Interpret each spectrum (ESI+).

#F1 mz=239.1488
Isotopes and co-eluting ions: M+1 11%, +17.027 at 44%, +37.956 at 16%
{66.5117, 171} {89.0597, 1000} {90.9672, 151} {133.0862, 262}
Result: Composition C10H23O6+; not identified further. Confidence 0.93. tR 403 s. Energy setting: 50.
Structure candidates for C10H22O6 [M+H]+, most likely first: pentaethylene glycol, OCCOCCOCCOCCOCCO, p=44%; something else, p=56%
Peak formulas, by exact mass: 89.0597 = C4H9O2+ (C6H14O4 lost); 133.0862 = C6H13O3+ (C4H10O3 lost)

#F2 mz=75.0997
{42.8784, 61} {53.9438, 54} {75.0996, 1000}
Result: Composition C4H12N+; not identified further. The selected precursor is its M+1 isotope peak. tR 403 s. Energy setting: 50.

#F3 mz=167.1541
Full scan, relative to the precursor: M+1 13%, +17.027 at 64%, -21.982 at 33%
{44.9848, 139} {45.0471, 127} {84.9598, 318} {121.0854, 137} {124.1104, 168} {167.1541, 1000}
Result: Ion formula probably C10H19N2+. This ion alone may not settle the call. tR 403 s. Energy setting: 50.

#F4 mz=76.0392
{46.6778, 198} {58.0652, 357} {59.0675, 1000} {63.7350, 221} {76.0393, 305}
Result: Ion formula probably C2H6NO2+. Some main peaks are unassigned, so the spectrum may be mixed. The spectrum may be mixed. tR 404 s. Energy setting: 50.

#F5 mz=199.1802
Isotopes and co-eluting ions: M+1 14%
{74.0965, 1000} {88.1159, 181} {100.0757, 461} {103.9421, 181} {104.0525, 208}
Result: Ion C11H23N2O+, likely [M+H]+ of C11H22N2O; structure open. Class: Organic carbonic acids and derivatives. Confidence 0.72. tR 404 s. Energy setting: 50.
Structure candidates for C11H22N2O [M+H]+, most likely first: 3-cyclohexyl-1,1-diethylurea, CCN(CC)C(=O)NC1CCCCC1, p=37%; something else, p=63%
Peak formulas, by exact mass: 74.0965 = C4H12N+ (C7H11NO lost); 100.0757 = C5H10NO+ (C6H13N lost)

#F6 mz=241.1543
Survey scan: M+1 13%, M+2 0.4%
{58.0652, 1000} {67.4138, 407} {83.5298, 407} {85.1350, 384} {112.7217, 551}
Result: Composition C12H21N2O3+; not identified further. A better scan would help confirm this. Some main peaks are unassigned, so the spectrum may be mixed. tR 404 s. Energy setting: 50.

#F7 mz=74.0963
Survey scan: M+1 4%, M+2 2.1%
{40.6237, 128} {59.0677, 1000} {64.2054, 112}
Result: Ion formula probably C4H12N+. A better scan would help confirm this. Some main peaks are unassigned, so the spectrum may be mixed. tR 404 s. Energy setting: 50.

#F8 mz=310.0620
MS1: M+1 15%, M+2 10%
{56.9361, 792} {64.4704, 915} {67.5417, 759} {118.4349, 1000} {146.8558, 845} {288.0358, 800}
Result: Composition C11H17KN3O3S+; not identified further. This ion alone may not settle the call. Some main peaks are unassigned, so the spectrum may be mixed. tR 405 s. Energy setting: 50.

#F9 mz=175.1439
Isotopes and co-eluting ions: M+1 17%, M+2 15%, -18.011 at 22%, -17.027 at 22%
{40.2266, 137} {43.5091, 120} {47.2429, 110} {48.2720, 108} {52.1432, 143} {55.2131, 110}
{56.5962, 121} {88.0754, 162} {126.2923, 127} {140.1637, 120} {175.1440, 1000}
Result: Composition C8H19N2O2+; not identified further. A better scan would help confirm this. tR 405 s. Energy setting: 50.

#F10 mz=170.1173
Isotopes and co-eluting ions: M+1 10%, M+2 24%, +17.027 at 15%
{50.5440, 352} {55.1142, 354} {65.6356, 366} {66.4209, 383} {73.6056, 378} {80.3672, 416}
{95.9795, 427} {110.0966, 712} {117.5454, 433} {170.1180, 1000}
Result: Composition C9H16NO2+; not identified further. A better scan would help confirm this. Some main peaks are unassigned, so the spectrum may be mixed. tR 405 s. Energy setting: 50.

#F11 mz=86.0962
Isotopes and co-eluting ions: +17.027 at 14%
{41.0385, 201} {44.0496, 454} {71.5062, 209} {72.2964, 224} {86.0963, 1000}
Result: Composition C5H12N+; not identified further. Possibly formed in the source. Confidence 0.99. tR 405 s. Energy setting: 50.
Peak formulas, by exact mass: 41.0385 = C3H5+ (C2H7N lost); 44.0496 = C2H6N+ (C3H6 lost); 86.0963 = C5H12N+ precursor

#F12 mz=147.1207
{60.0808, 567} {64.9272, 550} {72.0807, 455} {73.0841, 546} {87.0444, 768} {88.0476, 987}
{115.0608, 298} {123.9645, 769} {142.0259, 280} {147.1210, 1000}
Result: Composition C7H16NO2+; not identified further. The selected precursor is its M+1 isotope peak. tR 405 s. Energy setting: 50.

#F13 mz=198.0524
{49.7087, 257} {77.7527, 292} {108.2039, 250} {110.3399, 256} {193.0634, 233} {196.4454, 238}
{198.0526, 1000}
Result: Composition C7H13KNO3+; not identified further. This ion alone may not settle the call. Some main peaks are unassigned, so the spectrum may be mixed. tR 405 s. Energy setting: 50.

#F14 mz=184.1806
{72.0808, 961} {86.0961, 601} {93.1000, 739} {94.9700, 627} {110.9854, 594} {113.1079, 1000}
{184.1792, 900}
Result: Ion formula probably C10H22N3+. Confidence 0.77. The spectrum may be mixed. tR 405 s. Energy setting: 50.
Structure candidates for C10H21N3 [M+H]+, most likely first: 2-propylimino-N-(2-propyliminoethyl)ethanamine, CCCN=CCNCC=NCCC, p=11%; N-(2-piperazin-2-ylethyl)butan-2-imine, CCC(C)=NCCC1CNCCN1, p=4%; something else, p=85%
Peak formulas, by exact mass: 72.0808 = C4H10N+ (C6H12N2 lost); 86.0961 = C5H12N+ (C5H10N2 lost); 113.1079 = C6H13N2+ (C4H9N lost); 184.1792 = C10H22N3+ precursor

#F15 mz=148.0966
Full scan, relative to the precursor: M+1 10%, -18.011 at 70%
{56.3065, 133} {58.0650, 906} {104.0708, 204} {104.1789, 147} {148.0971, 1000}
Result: Composition C6H14NO3+; not identified further. Confidence 1.00. tR 405 s. Energy setting: 50.
Peak formulas, by exact mass: 58.0650 = C3H8N+ (C3H6O3 lost); 104.0708 = C4H10NO2+ (C2H4O lost); 148.0971 = C6H14NO3+ precursor

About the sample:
Source: Homo sapiens (uninfected)
MS platform: Thermo Orbitrap Exploris 240
Material: red blood cells
Time: 12 h
Health: uninfected
Treatment: vehicle (DMSO)
Run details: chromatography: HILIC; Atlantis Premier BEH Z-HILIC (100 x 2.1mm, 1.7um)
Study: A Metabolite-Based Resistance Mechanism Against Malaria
